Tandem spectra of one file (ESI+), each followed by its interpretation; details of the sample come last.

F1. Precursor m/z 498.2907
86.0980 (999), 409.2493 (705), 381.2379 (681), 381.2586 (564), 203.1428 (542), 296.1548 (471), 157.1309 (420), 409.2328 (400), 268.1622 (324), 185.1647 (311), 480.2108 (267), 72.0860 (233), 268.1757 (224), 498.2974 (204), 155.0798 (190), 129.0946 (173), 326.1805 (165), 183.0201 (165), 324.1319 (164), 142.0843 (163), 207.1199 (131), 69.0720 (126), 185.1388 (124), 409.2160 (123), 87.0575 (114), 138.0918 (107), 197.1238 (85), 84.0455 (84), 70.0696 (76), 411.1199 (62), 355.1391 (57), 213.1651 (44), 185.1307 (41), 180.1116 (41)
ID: Ion formula probably C23H40N5O7+. RT = 13.3 min.
Annotated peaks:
84.0455 = C4H6NO+
138.0918 = C8H12NO+
155.0798 = C5H9N5O+•
185.1388 = C8H17N4O+
185.1647 = C10H21N2O+
197.1238 = C5H17N4O4+
203.1428 = C14H19O+
213.1651 = C16H21+
268.1622 = C8H22N5O5+
324.1319 = C13H18N5O5+
381.2379 = C20H33N2O5+
381.2586 = C17H37N2O7+
409.2328 = C21H33N2O6+
498.2974 = C23H40N5O7+ precursor

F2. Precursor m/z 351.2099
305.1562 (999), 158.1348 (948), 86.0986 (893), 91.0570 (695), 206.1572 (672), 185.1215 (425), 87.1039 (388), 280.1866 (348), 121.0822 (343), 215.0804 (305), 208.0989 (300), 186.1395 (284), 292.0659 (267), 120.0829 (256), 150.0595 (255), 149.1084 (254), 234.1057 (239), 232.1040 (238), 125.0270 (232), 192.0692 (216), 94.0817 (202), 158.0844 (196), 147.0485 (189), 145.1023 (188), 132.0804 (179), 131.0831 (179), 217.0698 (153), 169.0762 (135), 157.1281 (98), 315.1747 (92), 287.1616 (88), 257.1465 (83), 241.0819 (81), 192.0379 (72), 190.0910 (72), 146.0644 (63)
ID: Low-mass fragments fit 145.1023 C11H13+, 132.0804 C9H10N+. RT = 13.4 min

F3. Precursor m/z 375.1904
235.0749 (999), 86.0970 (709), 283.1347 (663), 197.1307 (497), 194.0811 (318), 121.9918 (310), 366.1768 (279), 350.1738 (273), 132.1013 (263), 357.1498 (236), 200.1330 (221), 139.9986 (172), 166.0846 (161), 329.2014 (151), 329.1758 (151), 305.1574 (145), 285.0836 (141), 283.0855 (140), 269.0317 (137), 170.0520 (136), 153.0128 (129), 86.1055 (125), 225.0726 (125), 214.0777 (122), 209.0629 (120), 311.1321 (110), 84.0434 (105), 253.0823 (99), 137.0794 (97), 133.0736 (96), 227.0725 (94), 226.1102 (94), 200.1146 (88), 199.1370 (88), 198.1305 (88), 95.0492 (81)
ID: Low-mass fragments fit 86.0970 C5H12N+. Possible markers: 86.0970 (leucine or isoleucine immonium). RT = 13.4 min

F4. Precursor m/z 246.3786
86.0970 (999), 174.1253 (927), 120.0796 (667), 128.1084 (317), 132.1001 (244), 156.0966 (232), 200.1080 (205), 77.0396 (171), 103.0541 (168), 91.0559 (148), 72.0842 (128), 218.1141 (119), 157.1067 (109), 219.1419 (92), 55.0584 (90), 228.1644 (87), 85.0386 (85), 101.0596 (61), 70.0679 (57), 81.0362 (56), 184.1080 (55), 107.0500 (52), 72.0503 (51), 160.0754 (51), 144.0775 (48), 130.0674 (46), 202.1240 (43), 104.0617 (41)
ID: No confident match or formula. RT = 13.4 min

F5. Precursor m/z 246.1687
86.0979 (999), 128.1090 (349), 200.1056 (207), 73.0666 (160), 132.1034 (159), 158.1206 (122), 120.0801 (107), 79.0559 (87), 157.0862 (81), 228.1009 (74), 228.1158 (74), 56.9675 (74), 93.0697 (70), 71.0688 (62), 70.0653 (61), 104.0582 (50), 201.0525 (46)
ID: Low-mass fragments fit 70.0653 C4H8N+. RT = 13.4 min

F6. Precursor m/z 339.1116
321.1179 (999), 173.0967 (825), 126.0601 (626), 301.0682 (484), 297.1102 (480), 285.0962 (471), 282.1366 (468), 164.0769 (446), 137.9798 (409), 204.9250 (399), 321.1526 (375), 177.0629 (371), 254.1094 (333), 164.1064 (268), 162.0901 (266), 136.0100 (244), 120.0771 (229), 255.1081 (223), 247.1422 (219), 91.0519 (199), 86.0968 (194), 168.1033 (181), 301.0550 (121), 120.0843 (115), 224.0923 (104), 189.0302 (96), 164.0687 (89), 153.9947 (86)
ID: Low-mass fragments fit 168.1033 C9H14NO2+, 86.0968 C5H12N+. Possible markers: 86.0968 (leucine or isoleucine immonium). RT = 13.4 min

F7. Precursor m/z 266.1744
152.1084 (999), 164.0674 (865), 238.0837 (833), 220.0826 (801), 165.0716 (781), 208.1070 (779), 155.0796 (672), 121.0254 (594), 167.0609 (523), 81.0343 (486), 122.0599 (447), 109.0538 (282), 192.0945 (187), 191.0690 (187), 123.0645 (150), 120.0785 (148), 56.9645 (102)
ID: Likely formula C15H23NO3 ([M+H]+, ion C15H24NO3+). RT = 13.5 min

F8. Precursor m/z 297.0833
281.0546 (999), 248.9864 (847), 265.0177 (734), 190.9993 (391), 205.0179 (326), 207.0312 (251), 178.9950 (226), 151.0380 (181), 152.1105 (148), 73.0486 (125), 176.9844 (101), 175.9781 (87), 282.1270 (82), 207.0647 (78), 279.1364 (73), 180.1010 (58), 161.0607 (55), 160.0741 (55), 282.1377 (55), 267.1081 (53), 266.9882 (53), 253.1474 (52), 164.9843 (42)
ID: Likely siloxane background ion. RT = 13.5 min

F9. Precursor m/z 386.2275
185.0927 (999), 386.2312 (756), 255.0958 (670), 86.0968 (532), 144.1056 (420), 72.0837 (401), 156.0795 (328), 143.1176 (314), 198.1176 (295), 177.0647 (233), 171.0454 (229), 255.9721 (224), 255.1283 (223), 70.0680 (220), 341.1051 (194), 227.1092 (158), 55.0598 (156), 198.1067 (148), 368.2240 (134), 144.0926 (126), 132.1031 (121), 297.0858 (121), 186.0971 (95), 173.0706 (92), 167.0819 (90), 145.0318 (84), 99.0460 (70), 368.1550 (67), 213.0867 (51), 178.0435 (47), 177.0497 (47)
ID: Low-mass fragments fit 132.1031 C6H14NO2+, 86.0968 C5H12N+. Possible markers: 86.0968 (leucine or isoleucine immonium). RT = 13.5 min

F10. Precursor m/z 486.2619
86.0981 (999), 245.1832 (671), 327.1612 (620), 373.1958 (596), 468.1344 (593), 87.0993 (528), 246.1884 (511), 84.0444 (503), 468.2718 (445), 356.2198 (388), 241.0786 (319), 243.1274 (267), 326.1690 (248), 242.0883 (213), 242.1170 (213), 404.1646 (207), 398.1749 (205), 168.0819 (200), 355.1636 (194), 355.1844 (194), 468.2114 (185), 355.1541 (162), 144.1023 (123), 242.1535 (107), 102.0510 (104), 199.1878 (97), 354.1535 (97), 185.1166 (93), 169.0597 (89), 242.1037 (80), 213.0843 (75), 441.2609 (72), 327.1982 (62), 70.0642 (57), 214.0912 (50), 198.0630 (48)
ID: Ion formula probably C22H37N4O8+. What was isolated is the M+1 isotope of that ion. RT = 13.5 min

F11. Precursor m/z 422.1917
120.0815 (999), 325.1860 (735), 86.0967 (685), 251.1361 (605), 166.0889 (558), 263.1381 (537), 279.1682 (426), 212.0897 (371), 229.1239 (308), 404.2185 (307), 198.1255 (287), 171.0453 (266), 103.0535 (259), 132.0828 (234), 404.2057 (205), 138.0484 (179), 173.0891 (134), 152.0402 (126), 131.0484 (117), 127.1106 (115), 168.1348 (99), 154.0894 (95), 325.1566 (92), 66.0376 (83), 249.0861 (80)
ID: Ion formula probably C20H28N3O7+. RT = 13.6 min.
Annotated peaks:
86.0967 = C5H12N+
103.0535 = C8H7+
120.0815 = C8H10N+
131.0484 = C9H7O+
171.0453 = C11H7O2+
229.1239 = C15H17O2+
249.0861 = C12H13N2O4+
263.1381 = C14H19N2O3+
325.1566 = C19H21N2O3+

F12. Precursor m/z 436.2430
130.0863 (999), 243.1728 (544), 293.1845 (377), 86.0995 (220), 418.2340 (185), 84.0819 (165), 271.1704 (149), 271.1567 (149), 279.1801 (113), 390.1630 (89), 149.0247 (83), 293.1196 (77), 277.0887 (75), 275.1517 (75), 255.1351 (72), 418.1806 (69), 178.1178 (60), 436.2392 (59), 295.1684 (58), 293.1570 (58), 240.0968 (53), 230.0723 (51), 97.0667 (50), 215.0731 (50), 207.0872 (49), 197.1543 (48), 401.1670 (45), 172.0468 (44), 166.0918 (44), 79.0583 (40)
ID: Ion formula probably C22H34N3O6+. RT = 13.6 min.
Ranked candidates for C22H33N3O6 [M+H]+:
CCOC(=O)CCC(N)C(=O)NC(C(=O)NC(Cc1ccccc1)C(=O)O)C(C)CC (in silico): 0.10
something else: 0.90
Annotated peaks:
84.0819 = C5H10N+
130.0863 = C6H12NO2+
149.0247 = C8H5O3+
178.1178 = C6H16N3O3+
197.1543 = C12H21O2+
207.0872 = C8H15O6+
230.0723 = C15H8N3+
240.0968 = C10H14N3O4+
243.1728 = C15H21N3+•
255.1351 = C12H19N2O4+
271.1567 = C17H21NO2+•
271.1704 = C18H23O2+
279.1801 = C13H27O6+
293.1196 = C19H17O3+
295.1684 = C20H23O2+
418.2340 = C22H32N3O5+

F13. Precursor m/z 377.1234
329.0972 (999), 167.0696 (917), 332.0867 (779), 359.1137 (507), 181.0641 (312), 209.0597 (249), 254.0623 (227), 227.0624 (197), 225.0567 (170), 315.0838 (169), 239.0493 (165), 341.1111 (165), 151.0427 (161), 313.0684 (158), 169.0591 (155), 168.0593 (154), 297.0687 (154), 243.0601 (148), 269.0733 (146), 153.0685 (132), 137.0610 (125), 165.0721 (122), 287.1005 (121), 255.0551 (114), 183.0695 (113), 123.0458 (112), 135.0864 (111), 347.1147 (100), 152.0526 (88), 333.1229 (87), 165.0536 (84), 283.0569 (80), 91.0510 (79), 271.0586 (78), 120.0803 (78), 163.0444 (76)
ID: Neutral losses: H2O to 359.1137. Low-mass fragments fit 137.0610 C8H9O2+. RT = 13.6 min

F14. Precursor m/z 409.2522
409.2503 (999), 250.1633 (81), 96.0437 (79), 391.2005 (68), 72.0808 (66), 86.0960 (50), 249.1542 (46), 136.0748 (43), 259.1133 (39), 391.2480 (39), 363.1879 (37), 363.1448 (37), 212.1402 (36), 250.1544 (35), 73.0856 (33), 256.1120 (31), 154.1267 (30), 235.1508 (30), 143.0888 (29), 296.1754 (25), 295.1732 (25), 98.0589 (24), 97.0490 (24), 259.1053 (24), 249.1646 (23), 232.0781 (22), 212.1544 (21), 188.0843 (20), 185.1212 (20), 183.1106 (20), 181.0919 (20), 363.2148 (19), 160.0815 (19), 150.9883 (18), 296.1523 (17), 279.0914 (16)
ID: Low-mass fragments fit 86.0960 C5H12N+, 72.0808 C4H10N+. Possible markers: 86.0960 (leucine or isoleucine immonium). RT = 13.6 min

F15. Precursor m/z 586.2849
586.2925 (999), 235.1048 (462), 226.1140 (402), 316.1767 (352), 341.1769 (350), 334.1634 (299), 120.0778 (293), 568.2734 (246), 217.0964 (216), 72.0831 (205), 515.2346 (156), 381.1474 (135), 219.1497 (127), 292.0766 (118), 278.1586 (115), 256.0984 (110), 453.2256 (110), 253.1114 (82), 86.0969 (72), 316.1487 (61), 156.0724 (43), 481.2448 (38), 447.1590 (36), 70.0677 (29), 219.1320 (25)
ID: Neutral losses: H2O to 568.2734. Low-mass fragments fit 86.0969 C5H12N+. Possible markers: 86.0969 (leucine or isoleucine immonium). RT = 13.6 min

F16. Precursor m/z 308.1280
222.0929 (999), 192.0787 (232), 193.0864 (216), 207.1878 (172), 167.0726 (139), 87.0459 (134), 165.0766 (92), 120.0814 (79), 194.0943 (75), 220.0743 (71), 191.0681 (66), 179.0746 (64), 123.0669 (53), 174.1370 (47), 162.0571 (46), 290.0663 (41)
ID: Ion formula probably C19H18NO3+. RT = 13.7 min.
Annotated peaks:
120.0814 = C8H10N+
167.0726 = C12H9N+•
192.0787 = C11H12O3+•
193.0864 = C11H13O3+
222.0929 = C15H12NO+

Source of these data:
Source given for the study: vinegar
MS platform: Agilent 5977B,  TripleTOF5600
Material: commercial vinegar
Dataset: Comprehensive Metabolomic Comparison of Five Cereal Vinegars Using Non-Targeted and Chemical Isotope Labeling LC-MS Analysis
Tags: GC-MS, LC-MS
MassIVE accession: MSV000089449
